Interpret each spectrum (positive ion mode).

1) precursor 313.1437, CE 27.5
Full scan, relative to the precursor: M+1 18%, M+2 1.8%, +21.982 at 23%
57.0707:56[C4H9+] 91.0549:999[C7H7+] 149.0236:296[C8H5O3+] 159.0209:126 191.0703:53[C11H11O3+] 215.0834:91 275.1413:46
Interpretation: Likely Benzyl butyl phthalate, CCCCOC(=O)c1ccccc1C(=O)OCc1ccccc1 or a close isomer (C19H20O4, [M+H]+). (p = 0.83). Elutes at 208 s.
Ranked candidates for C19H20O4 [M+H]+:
  Benzyl butyl phthalate, CCCCOC(=O)c1ccccc1C(=O)OCc1ccccc1 83%
  something else 17%

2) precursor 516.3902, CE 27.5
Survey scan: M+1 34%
57.0707:173[C4H9+] 59.0500:66[C3H7O+] 71.0864:322[C5H11+] 85.1018:227[C6H13+] 87.0448:999[C4H7O2+] 89.0603:133 97.0076:142 131.0705:695[C6H11O3+] 133.0862:150 135.0808:153[C9H11O+] 175.0971:114[C8H15O4+] 177.0913:81[C11H13O2+] 179.1071:184[C11H15O2+] 241.1441:140[C13H21O4+]
Interpretation: Best ion formula, uncertain: C28H54NO7+. (p = 0.68). Elutes at 195 s.

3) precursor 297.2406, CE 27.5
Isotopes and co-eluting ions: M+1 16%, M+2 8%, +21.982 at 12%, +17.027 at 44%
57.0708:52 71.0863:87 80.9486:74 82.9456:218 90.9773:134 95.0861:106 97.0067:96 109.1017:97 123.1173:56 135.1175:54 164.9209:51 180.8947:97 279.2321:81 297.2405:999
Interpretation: The ion is C16H34NaO3+. Another ion of the same compound would help confirm this. Elutes at 202 s.

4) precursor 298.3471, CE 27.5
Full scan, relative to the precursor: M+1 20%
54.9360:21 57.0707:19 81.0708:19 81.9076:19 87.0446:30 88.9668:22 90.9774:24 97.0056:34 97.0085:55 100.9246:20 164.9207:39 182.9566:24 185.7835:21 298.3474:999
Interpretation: Best ion formula, uncertain: C20H44N+. Elutes at 199 s.

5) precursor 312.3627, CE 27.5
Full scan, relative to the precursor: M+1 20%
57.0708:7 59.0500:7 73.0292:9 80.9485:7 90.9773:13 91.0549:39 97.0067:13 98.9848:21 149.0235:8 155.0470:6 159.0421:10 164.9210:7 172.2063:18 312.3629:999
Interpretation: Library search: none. No confident formula. Fragments with one fitting formula: 172.2063 C11H26N+, 91.0549 C7H7+. Elutes at 208 s.

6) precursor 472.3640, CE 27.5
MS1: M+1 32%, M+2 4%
57.0708:350[C4H9+] 71.0863:999[C5H11+] 80.9485:273 85.1019:670[C6H13+] 87.0447:902[C4H7O2+] 89.0605:228 97.0086:164 109.0653:225[C7H9O+] 131.0707:150[C6H11O3+] 135.0807:415[C9H11O+] 177.0913:163[C11H13O2+] 179.1071:246[C11H15O2+] 197.1175:602[C11H17O3+] 275.2378:374
Interpretation: Best ion formula, uncertain: C26H50NO6+. This spectrum alone may not be enough to confirm it. (p = 0.53). Elutes at 204 s.

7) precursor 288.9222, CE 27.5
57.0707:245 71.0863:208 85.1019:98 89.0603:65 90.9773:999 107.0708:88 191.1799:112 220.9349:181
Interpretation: Likely inorganic or metal-containing ion. This scan alone may not settle the call. (p = 0.78) The spectrum may be mixed. Elutes at 196 s.

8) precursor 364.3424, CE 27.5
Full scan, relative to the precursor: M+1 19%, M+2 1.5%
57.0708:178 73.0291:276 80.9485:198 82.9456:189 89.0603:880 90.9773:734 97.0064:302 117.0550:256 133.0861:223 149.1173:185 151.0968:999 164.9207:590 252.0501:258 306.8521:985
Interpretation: [M+NH4]+ of C20H42O4; a weak lead is 2-[2-(2-tetradecoxyethoxy)ethoxy]ethanol, CCCCCCCCCCCCCCOCCOCCOCCO or something close to it. Much of the strong signal is not assigned to this ion. Elutes at 197 s.

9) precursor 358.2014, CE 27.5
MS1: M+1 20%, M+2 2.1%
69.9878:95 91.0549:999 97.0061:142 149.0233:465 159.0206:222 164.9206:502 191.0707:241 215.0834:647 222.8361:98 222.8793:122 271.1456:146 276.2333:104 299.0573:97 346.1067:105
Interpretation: Best ion formula, uncertain: C21H28NO4+. This spectrum alone may not be enough to confirm it. Elutes at 197 s.

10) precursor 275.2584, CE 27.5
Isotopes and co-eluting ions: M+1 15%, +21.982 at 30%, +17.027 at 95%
57.0708:886[C4H9+] 59.0501:88[C3H7O+] 69.0707:169[C5H9+] 71.0864:760[C5H11+] 80.9486:517 85.1019:378[C6H13+] 87.0811:113[C5H11O+] 89.0604:999 90.9773:126 107.0708:906[C4H11O3+] 140.0709:231 149.1175:117[C7H17O3+] 167.1285:127 186.0765:102
Interpretation: [M+H]+ of C16H34O3; a weak lead is 2-(2-dodecoxyethoxy)ethanol, CCCCCCCCCCCCOCCOCCO or something close to it. (p = 0.61). Elutes at 200 s.
Ranked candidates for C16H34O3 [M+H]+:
  2-(2-dodecoxyethoxy)ethanol, CCCCCCCCCCCCOCCOCCO 61%
  something else 39%

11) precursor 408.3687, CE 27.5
57.0707:108[C4H9+] 80.9485:100 89.0604:567 90.9772:131 97.0067:237 107.0708:97[C4H11O3+] 133.0863:595 151.0970:120[C6H15O4+] 164.9209:185 177.1124:107 195.1230:603[C8H19O5+] 222.8803:85 251.0472:999 311.1050:173
Interpretation: Best ion formula, uncertain: C22H50NO5+. (p = 0.64) The spectrum may be mixed. Elutes at 206 s.
Ranked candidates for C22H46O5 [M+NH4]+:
  2-[2-[2-(2-tetradecoxyethoxy)ethoxy]ethoxy]ethanol, CCCCCCCCCCCCCCOCCOCCOCCOCCO 39%
  CCCCCCCCCCCCC(C)OCCOCCOCCOCCO (in silico) 3%
  something else 58%

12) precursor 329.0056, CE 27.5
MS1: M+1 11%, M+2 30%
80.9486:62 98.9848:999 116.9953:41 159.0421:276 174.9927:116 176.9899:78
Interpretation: Best ion formula, uncertain: C9H19Cl3O4P+. The selected precursor is its M+2 isotope peak. Elutes at 211 s.

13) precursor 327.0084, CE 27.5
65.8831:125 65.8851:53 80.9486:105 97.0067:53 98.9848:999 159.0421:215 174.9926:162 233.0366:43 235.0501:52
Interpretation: Best ion formula, uncertain: C9H19Cl3O4P+. The spectrum may be mixed. Elutes at 200 s.

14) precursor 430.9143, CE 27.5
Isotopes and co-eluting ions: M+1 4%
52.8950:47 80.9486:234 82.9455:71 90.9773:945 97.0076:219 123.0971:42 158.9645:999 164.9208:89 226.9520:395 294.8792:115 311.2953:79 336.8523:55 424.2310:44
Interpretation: Probably not a sample metabolite as such: salt cluster ion, C6H6O12Na7+. (p = 0.84). Elutes at 210 s.

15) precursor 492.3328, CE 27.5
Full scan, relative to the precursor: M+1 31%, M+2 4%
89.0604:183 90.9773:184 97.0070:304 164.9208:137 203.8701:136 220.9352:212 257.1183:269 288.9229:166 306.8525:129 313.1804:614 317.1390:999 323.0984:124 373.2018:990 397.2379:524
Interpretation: Best ion formula, uncertain: C28H46NO6+. Much of the strong signal is not assigned to this ion. Elutes at 208 s.

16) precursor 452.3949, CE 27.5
57.0707:125[C4H9+] 89.0604:999 107.0708:164[C4H11O3+] 117.0550:196[C5H9O3+] 133.0862:488 145.1226:672[C8H17O2+] 149.1176:156[C7H17O3+] 155.0706:635[C8H11O3+] 157.0864:158[C8H13O3+] 163.1331:844[C8H19O3+] 173.0812:150[C8H13O4+] 217.1074:347 239.1492:232[C10H23O6+] 317.1967:222
Interpretation: Ion C24H54NO6+, likely [M+NH4]+ of C24H50O6; structure open. (p = 0.78) The spectrum may be mixed. Elutes at 206 s.
Ranked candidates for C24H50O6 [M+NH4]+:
  CCCCCCCCCCCCCCOCCOCCOCCOCCOCCO 19%
  CCCCCCCCCCOCCOCCOCCOCCOCCOCCCC 9%
  something else 72%

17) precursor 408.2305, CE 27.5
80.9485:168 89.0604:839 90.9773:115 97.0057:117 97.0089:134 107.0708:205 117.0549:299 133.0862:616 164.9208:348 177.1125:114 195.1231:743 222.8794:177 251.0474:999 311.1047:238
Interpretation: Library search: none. No confident formula. Fragments with one fitting formula: 133.0862 C6H13O3+, 117.0549 C5H9O3+, 107.0708 C4H11O3+, 89.0604 C4H9O2+. The spectrum may be mixed. Elutes at 211 s.

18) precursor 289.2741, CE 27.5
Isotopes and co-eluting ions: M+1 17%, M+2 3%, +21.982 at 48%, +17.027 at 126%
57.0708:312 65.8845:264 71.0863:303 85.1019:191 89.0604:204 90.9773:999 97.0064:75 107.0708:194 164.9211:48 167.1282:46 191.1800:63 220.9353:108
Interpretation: Ion C17H37O3+, likely [M+H]+ of C17H36O3; structure open. Much of the strong signal is not assigned to this ion. Elutes at 211 s.

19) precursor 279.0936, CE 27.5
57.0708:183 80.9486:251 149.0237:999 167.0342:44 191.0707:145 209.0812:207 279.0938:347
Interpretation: Best ion formula, uncertain: C18H16OP+. Much of the strong signal is not assigned to this ion. The spectrum may be mixed. Elutes at 196 s.

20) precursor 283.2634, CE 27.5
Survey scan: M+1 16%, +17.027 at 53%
67.0550:165[C5H7+] 69.0706:258[C5H9+] 80.9486:194 81.0705:338[C6H9+] 83.0862:343[C6H11+] 89.0603:288 95.0861:519[C7H11+] 97.0077:177 97.1018:184[C7H13+] 109.1017:268[C8H13+] 114.9618:291 135.1171:205[C10H15+] 164.9208:999 283.2636:867[C18H35O2+ precursor]
Interpretation: Ion C18H35O2+, likely [M+H]+ of C18H34O2; structure open. (p = 0.90). Elutes at 196 s.

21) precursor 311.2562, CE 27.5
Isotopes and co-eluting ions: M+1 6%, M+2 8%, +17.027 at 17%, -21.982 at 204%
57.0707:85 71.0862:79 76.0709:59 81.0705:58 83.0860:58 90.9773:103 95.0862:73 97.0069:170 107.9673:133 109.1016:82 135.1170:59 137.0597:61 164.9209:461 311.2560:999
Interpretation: The ion is C17H36NaO3+. Another ion of the same compound would help confirm this. Elutes at 204 s.

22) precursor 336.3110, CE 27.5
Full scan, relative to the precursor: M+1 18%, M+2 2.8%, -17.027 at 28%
57.0707:271[C4H9+] 71.0863:301[C5H11+] 80.9486:388 82.9455:63 85.1017:181[C6H13+] 89.0604:999 90.9772:69 97.0080:124 99.1173:66[C7H15+] 107.0708:157[C4H11O3+] 114.9217:54 133.0864:355 149.1171:111[C7H17O3+] 151.0968:720[C6H15O4+]
Interpretation: Likely Triethylene Glycol Monododecyl Ether, CCCCCCCCCCCCOCCOCCOCCO or a close isomer (C18H38O4, [M+NH4]+). (p = 0.75). Elutes at 202 s.
Ranked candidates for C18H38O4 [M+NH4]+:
  Triethylene Glycol Monododecyl Ether, CCCCCCCCCCCCOCCOCCOCCO 75%
  2-[2-(2-dodecan-2-yloxyethoxy)ethoxy]ethanol, CCCCCCCCCCC(C)OCCOCCOCCO 5%
  2-[2-(2-dodecan-3-yloxyethoxy)ethoxy]ethanol, CCCCCCCCCC(CC)OCCOCCOCCO 4%
  something else 16%

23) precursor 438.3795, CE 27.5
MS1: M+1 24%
65.9232:360 80.9485:100 85.1019:92[C6H13+] 87.0447:106[C4H7O2+] 89.0603:823 97.0079:131 121.0865:114[C5H13O3+] 131.0705:112[C6H11O3+] 133.0862:999 149.1175:92[C7H17O3+] 151.0968:82[C6H15O4+] 177.1125:139 207.1232:88[C9H19O5+] 239.1493:413[C10H23O6+]
Interpretation: Ion C23H52NO6+, likely [M+NH4]+ of C23H48O6; structure open. Class: Organooxygen compounds. (p = 0.82). Elutes at 203 s.
Ranked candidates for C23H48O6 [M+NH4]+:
  2-[2-[2-[2-(2-tridecoxyethoxy)ethoxy]ethoxy]ethoxy]ethanol, CCCCCCCCCCCCCOCCOCCOCCOCCOCCO 15%
  CCCCCCCCCCCC(C)OCCOCCOCCOCCOCCO (in silico) 8%
  something else 77%

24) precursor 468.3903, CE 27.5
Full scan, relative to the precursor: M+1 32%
80.9486:384 82.9455:96 89.0603:999 90.9774:161 97.0065:207 128.9539:152 133.0863:873 149.1176:204[C7H17O3+] 164.9209:151 177.1126:258 206.8945:75 216.9229:119 264.0935:76 283.1759:322[C12H27O7+]
Interpretation: Ion C24H54NO7+, likely [M+NH4]+ of C24H50O7; structure open. Class: Organooxygen compounds. (p = 0.78). Elutes at 204 s.
Ranked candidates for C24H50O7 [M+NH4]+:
  Hexaethylene glycol monododecyl ether, CCCCCCCCCCCCOCCOCCOCCOCCOCCOCCO 19%
  something else 81%

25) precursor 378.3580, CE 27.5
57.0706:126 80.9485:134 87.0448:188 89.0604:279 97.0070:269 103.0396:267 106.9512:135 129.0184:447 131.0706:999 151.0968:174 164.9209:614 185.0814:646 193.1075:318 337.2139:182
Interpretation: [M+NH4]+ of C21H44O4; a weak lead is 2-[2-(2-pentadecoxyethoxy)ethoxy]ethanol, CCCCCCCCCCCCCCCOCCOCCOCCO or something close to it. The spectrum may be mixed. Elutes at 209 s.

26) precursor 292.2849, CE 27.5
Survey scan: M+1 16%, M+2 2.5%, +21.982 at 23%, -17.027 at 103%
57.0708:339[C4H9+] 71.0863:288[C5H11+] 80.9486:306 85.1019:294[C6H13+] 89.0604:633 97.0062:131 97.0091:119 107.0708:999[C4H11O3+] 164.9210:537 166.9168:97 167.1282:170 224.8761:97 251.0470:104 275.2598:90
Interpretation: Ion C16H38NO3+, likely [M+NH4]+ of C16H34O3; structure open. (p = 0.86). Elutes at 198 s.
Ranked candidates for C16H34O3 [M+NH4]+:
  2-(2-dodecoxyethoxy)ethanol, CCCCCCCCCCCCOCCOCCO 48%
  something else 52%

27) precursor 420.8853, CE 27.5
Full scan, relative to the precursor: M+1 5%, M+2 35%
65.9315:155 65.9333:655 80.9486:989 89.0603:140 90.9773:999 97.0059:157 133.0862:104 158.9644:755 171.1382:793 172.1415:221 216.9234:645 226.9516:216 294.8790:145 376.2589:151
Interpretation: Likely inorganic or metal-containing ion. (p = 0.80). Elutes at 210 s.

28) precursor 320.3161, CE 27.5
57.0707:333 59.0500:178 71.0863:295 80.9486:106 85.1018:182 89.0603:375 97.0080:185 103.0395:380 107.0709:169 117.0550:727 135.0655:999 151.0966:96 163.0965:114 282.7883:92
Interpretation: Best ion formula, uncertain: C18H42NO3+. This scan alone may not settle the call. The spectrum may be mixed. Elutes at 195 s.

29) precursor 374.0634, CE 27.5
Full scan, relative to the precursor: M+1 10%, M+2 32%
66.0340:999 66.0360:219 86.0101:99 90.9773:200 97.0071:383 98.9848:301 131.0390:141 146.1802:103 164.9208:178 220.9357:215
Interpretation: Likely inorganic or metal-containing ion. This scan alone may not settle the call. (p = 0.78). Elutes at 201 s.

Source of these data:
Mass spectrometer: Thermo Q Exactive Orbitrap
Method: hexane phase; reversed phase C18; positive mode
Run type: blank
Study: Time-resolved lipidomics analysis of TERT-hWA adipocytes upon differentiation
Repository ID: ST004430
